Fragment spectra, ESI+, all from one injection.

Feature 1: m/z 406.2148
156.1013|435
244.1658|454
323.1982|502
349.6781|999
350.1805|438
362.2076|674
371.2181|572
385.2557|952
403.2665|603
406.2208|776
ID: Mass differences fit C6H10O5 to 244.1658. No confident formula. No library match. Eluted at 219 s.

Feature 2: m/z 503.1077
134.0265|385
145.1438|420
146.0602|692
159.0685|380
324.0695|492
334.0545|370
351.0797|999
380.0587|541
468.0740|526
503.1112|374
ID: Reads as metal adduct ion. Confidence 0.60. Eluted at 244 s.

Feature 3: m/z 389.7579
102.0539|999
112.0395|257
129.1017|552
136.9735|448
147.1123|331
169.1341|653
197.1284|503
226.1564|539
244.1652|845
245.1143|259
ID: Small ions: 112.0395 C5H6NO2+, 102.0539 C4H8NO2+. No confident formula. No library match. Eluted at 224 s.

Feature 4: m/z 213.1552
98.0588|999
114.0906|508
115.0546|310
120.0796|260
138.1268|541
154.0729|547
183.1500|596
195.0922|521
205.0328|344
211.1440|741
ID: No confident formula. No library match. Eluted at 262 s.

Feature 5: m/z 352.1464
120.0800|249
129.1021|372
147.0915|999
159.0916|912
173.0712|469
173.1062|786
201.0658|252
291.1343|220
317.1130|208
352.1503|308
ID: [M+H]+ of C16H21N3O6; best candidate, uncertain: Cc1cc2nc(C(N)=O)c(=O)n(CC(O)C(O)C(O)CO)c2cc1C. Confidence 0.58. Eluted at 247 s.
Ranked candidates for C16H21N3O6 [M+H]+: Cc1cc2nc(C(N)=O)c(=O)n(CC(O)C(O)C(O)CO)c2cc1C 58% | Cc1ccc2nc(C(N)=O)c(=O)n(CC(O)C(O)C(O)CO)c2c1C 8% | none of these 34%
Annotated peaks: 120.0800 C8H10N+ | 129.1021 C6H13N2O+ | 147.0915 C9H11N2+ | 159.0916 C10H11N2+ | 173.0712 C10H9N2O+ | 173.1062 C11H13N2+ | 201.0658 C11H9N2O2+ | 291.1343 C15H19N2O4+ loss of CH3NO2 | 317.1130 C16H17N2O5+ loss of H2O + NH3 | 352.1503 C16H22N3O6+ precursor

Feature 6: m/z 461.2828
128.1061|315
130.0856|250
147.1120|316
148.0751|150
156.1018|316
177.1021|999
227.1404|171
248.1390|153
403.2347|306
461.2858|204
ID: Tentative formulas, best first: C22H41N2O8+, score 0.13. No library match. Eluted at 245 s.

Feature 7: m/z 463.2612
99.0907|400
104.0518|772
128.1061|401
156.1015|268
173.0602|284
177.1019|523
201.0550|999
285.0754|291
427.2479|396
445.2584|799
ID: Small ions: 99.0907 C5H11N2+. No confident formula. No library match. Eluted at 259 s.

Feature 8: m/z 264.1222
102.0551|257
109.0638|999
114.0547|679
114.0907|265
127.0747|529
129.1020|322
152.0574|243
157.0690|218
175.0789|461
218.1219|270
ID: Small ions: 102.0551 C4H8NO2+. Tentative formulas, best first: C11H22NO4S+, score 0.11. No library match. Eluted at 246 s.

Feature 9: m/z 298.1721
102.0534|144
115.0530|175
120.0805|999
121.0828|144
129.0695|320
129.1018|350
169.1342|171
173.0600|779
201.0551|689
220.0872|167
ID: Small ions: 102.0534 C4H8NO2+. No confident formula. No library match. Eluted at 245 s.

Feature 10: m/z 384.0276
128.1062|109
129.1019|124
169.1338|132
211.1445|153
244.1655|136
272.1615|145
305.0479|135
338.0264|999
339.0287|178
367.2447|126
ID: Composition C14H14N3O6S2+; not identified further. This scan alone may not settle the call. Eluted at 235 s.

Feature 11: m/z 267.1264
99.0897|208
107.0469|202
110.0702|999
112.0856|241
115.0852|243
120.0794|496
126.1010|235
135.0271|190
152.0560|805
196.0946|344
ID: Small ions: 115.0852 C5H11N2O+, 99.0897 C5H11N2+. No confident formula. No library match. Eluted at 223 s.

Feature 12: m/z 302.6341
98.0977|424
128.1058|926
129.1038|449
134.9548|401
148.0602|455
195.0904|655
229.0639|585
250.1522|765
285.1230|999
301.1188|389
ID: Small ions: 98.0977 C6H12N+. No confident formula. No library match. Eluted at 207 s.

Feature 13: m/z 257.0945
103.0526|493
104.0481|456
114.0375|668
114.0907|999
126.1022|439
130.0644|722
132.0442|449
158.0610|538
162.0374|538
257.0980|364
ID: Tentative formulas, best first: C11H17N2O3S+, score 0.54. If right, neutral C11H16N2O3S, [M+H]+. If C11H17N2O3S+: main product ions: 162.0374 C9H8NS+, 132.0442 C8H6NO+, 130.0644 C9H8N+, 114.0907 C6H12NO+, 114.0375 C5H8NS+, 104.0481 C7H6N+, 103.0526 C8H7+. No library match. Eluted at 231 s.

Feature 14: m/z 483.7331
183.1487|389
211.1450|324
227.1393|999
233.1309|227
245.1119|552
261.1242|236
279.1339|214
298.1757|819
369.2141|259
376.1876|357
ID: No confident formula. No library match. Eluted at 243 s.

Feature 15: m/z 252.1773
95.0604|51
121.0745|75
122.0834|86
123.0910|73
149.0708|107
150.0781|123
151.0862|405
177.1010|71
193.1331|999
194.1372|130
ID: Tentative composition C12H22N5O+. This scan alone may not settle the call. Confidence 0.52. Eluted at 223 s.
Ranked candidates for C12H21N5O [M+H]+: CC(C)C1C(=O)C(CCCNC(=N)N)=NC=C1N 10% | CCC(C)c1ncc(CCCNC(=N)N)[nH]c1=O (in silico) 4% | Arglecin, CC(C)Cc1ncc(CCCNC(=N)N)[nH]c1=O 3% | none of these 83%
Annotated peaks: 95.0604 C5H7N2+ | 121.0745 C7H9N2+ | 123.0910 C7H11N2+ | 149.0708 C8H9N2O+ | 151.0862 C8H11N2O+ | 177.1010 C10H13N2O+ loss of C2H9N3 | 193.1331 C11H17N2O+ loss of CH5N3

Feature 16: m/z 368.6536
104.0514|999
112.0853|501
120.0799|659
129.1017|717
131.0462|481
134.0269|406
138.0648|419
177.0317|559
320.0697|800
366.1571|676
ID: No confident formula. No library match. Eluted at 229 s.

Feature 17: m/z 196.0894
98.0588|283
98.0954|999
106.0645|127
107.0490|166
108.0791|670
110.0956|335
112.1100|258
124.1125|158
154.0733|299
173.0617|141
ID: Tentative formulas, best first: C9H14N3S+, score 0.21. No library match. Eluted at 234 s.

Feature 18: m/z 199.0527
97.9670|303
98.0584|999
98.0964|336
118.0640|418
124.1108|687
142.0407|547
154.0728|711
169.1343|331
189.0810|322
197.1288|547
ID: No confident formula. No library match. Eluted at 119 s.

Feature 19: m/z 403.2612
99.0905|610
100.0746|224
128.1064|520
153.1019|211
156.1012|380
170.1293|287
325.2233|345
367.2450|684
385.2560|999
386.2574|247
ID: Small ions: 99.0905 C5H11N2+. No confident formula. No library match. Eluted at 122 s.

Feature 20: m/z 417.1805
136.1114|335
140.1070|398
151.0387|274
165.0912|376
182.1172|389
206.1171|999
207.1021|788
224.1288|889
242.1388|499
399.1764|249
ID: Tentative composition C18H29N2O9+. Confidence 0.78. Eluted at 200 s.
Annotated peaks: 136.1114 C9H14N+ | 140.1070 C8H14NO+ | 151.0387 C8H7O3+ | 165.0912 C10H13O2+ | 182.1172 C10H16NO2+ | 206.1171 C12H16NO2+ | 207.1021 C12H15O3+ | 224.1288 C12H18NO3+ | 242.1388 C12H20NO4+ | 399.1764 C18H27N2O8+ loss of H2O

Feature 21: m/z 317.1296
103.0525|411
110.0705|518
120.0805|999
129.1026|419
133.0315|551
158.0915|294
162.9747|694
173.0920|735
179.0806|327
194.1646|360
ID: Small ions: 120.0805 C8H10N+. No confident formula. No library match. Eluted at 205 s.

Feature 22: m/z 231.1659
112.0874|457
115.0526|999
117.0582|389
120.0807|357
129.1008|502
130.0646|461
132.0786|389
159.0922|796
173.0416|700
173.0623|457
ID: No confident formula. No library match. Eluted at 274 s.

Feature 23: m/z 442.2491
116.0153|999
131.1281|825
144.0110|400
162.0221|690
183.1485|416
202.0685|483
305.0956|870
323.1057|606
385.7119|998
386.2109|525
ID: Small ions: 131.1281 C5H15N4+. No confident formula. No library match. Eluted at 242 s.

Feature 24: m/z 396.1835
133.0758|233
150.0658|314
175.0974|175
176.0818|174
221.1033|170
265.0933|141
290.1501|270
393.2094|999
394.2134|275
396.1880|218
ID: Reads as calcium adduct ion (CaC16H36O6S+). Confidence 0.57. Eluted at 251 s.

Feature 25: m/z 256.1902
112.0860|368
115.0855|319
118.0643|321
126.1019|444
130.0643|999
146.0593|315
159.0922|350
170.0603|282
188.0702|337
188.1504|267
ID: Tentative formulas, best first: C14H26NO3+, score 0.35. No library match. Eluted at 274 s.

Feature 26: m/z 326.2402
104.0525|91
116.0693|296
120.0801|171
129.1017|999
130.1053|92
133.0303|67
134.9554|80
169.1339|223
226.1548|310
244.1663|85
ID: Small ions: 116.0693 C5H10NO2+. Tentative formulas, best first: C17H32N3O3+, score 0.27. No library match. Eluted at 258 s.

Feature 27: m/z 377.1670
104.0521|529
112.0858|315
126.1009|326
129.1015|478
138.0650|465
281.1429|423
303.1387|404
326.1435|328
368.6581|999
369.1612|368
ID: No confident formula. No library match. Eluted at 228 s.

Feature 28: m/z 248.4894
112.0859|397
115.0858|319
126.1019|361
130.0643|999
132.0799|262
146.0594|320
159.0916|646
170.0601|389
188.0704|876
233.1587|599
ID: No confident formula. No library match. Eluted at 273 s.

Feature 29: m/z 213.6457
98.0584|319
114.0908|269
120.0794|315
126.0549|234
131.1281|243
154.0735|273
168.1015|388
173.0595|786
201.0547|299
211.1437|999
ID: No confident formula. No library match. Eluted at 272 s.

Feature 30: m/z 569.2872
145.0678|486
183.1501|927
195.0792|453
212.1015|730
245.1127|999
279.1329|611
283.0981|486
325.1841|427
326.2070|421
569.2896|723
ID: C25H41N6O9+; most likely C25H40N6O9 as [M+H]+. No structure assigned. This scan alone may not settle the call. Confidence 0.77. Eluted at 226 s.
Annotated peaks: 183.1501 C10H19N2O+ | 195.0792 C14H11O+ | 212.1015 C9H14N3O3+ | 569.2896 C25H41N6O9+ precursor

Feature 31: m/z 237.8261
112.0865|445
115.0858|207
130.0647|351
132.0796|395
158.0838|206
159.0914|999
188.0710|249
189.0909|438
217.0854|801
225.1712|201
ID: No confident formula. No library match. Eluted at 276 s.

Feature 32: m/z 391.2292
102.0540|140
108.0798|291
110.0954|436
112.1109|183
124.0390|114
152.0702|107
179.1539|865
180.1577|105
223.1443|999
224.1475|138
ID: Small ions: 112.1109 C7H14N+, 102.0540 C4H8NO2+. No confident formula. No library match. Eluted at 235 s.

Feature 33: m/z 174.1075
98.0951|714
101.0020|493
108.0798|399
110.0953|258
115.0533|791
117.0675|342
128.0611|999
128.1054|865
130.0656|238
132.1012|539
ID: No confident formula. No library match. Eluted at 234 s.

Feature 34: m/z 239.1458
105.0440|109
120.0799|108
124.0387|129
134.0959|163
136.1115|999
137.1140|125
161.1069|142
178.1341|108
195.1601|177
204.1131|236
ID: Tentative composition C11H19N4O2+. This spectrum alone may not be enough to confirm it. Confidence 0.53. Eluted at 269 s.
Annotated peaks: 105.0440 C6H5N2+ | 120.0799 C8H10N+ | 124.0387 C6H6NO2+ | 134.0959 C9H12N+ | 136.1115 C9H14N+ | 161.1069 C10H13N2+ loss of CH6N2O2 | 178.1341 C10H16N3+ loss of CH3NO2 | 195.1601 C10H19N4+ loss of CO2 | 204.1131 C11H14N3O+ loss of H2O + NH3

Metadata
Organism or sample type: Photorhabdus or Xenorhabdus
Instrument: impact
Preparation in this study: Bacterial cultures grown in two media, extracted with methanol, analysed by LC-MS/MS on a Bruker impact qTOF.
Extract: methanol
Method: Bruker impact qTOF LC-MS/MS
Material: bacterial culture extract
Study: PhotoXeno Thai screen
Keywords: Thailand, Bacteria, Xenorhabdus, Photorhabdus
